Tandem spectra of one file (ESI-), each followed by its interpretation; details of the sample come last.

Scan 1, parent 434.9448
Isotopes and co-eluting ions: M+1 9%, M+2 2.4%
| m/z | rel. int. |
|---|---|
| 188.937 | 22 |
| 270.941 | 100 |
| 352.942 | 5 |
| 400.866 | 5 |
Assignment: Likely inorganic or metal-containing ion. tR 6.1 min. Energy setting: 30.

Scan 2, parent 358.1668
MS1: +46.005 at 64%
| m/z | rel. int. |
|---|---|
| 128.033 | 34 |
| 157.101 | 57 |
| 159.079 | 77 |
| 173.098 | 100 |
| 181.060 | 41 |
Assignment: Tentative composition C20H24NO5-. tR 5.7 min. Energy setting: 30.
Fragment ions: 173.098: C12H13O- (loss of C8H11NO4) | 157.101: C12H13- | 128.033: C5H6NO3-

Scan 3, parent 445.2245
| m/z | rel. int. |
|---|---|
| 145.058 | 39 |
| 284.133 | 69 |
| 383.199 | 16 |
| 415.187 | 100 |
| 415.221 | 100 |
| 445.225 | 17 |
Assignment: Ion formula C25H33O7-; adduct and structure open. This scan alone may not settle the call. Much of the strong signal is not assigned to this ion. tR 5.8 min. Energy setting: 30.

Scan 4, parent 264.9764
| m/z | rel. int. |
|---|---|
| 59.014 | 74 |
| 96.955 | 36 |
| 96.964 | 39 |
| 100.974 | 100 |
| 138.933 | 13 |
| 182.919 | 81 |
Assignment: Likely inorganic or metal-containing ion. The spectrum may be mixed. tR 5.9 min. Energy setting: 30.

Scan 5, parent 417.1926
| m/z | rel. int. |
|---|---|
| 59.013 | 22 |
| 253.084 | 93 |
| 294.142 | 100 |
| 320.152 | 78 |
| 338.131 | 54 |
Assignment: Low-mass fragments fit 59.013 C2H3O2-. Formula candidates: C24H25N4O3-, score 0.23. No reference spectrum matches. tR 5.7 min. Energy setting: 30.

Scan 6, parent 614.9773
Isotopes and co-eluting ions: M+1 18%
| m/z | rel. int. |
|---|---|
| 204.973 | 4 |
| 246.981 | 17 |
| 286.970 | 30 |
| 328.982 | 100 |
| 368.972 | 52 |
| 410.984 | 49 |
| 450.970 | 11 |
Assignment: Likely inorganic or metal-containing ion. tR 6.0 min. Energy setting: 30.

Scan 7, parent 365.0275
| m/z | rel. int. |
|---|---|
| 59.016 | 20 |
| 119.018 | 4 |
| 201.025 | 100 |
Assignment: Low-mass fragments fit 59.016 C2H3O2-. Formula candidates: C13H18O6PS2-, score 0.17. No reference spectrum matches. tR 6.0 min. Energy setting: 30.

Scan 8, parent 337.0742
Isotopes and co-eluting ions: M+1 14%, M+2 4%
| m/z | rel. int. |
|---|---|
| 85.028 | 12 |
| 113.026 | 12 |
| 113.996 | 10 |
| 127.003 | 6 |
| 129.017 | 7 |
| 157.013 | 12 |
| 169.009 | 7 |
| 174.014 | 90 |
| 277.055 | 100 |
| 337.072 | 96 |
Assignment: Losses from the precursor: C2H4O2 to 277.055, C6H12O6 to 157.013. Low-mass fragments fit 113.026 C5H5O3-. Formula: undetermined. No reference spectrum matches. tR 5.8 min. Energy setting: 30.

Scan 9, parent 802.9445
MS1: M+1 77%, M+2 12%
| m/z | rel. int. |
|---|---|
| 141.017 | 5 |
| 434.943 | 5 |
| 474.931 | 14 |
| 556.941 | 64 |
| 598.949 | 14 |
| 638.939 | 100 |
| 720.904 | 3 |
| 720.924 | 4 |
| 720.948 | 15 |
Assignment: Reads as salt cluster ion (C16H28O21PNa6K2-). tR 6.0 min. Energy setting: 30.

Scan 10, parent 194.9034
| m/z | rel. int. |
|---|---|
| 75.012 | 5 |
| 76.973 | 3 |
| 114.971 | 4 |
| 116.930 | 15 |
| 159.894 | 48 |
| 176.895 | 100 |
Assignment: Likely inorganic or metal-containing ion. tR 5.9 min. Energy setting: 30.

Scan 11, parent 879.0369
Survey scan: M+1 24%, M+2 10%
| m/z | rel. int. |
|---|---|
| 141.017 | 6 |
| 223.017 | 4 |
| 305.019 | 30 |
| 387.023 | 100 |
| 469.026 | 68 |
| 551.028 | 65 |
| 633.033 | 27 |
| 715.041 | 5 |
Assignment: Reads as salt cluster ion (C22H33O22Na10-). tR 6.0 min. Energy setting: 30.

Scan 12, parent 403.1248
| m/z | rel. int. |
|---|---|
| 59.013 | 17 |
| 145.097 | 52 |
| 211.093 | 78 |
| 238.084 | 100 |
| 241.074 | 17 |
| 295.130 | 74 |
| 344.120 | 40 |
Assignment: Losses from the precursor: C6H10O5 to 241.074. Low-mass fragments fit 145.097 C6H13N2O2-, 59.013 C2H3O2-. Formula candidates: C16H24N2O8P-, score 0.14; C21H24ClN2O2S-, score 0.12. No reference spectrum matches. tR 5.7 min. Energy setting: 30.

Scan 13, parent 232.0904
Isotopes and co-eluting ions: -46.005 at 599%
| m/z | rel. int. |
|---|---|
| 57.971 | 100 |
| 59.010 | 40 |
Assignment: Tentative composition C8H14N3O5-. This scan alone may not settle the call. Much of the strong signal is not assigned to this ion. tR 5.7 min. Energy setting: 30.

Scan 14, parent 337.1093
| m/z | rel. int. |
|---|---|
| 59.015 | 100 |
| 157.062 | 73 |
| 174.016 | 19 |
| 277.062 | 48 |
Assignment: Tentatively gamma-Glutamylmethionine, CSCCC(NC(=O)CCC(N)C(=O)O)C(=O)O (C10H18N2O5S, [M+CH3COO]-). This ion alone may not settle the call. tR 5.7 min. Energy setting: 30.
Fragment ions: 157.062: C6H9N2O3- (loss of C6H12O4S) | 59.015: C2H3O2-

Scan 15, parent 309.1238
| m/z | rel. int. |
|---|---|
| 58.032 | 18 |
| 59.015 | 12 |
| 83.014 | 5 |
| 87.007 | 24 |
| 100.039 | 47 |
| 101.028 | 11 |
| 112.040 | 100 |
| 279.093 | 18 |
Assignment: Tentative composition C18H17N2O3-. tR 5.7 min. Energy setting: 30.
Possible structures for C18H18N2O3 [M-H]- (probability): Nc1cccc(C=CC=CC=CC(=O)NC2=C(O)CCC2=O)c1 (0.14) | other (0.86)
Fragment ions: 112.040: C5H6NO2- (loss of C13H11NO) | 100.039: C4H6NO2- | 87.007: C3H3O3- | 83.014: C4H3O2- | 59.015: C2H3O2-

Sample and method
Acquired on: ABI Sciex 6600 TripleTOF
Run details: method: HILIC, negative mode; run type: pooled QC; material: Holobiont; chromatography: HILIC; ACQUITY UPLC BEH Amide (100 x 2.1mm,1.7um); sample source: holobiont
Title: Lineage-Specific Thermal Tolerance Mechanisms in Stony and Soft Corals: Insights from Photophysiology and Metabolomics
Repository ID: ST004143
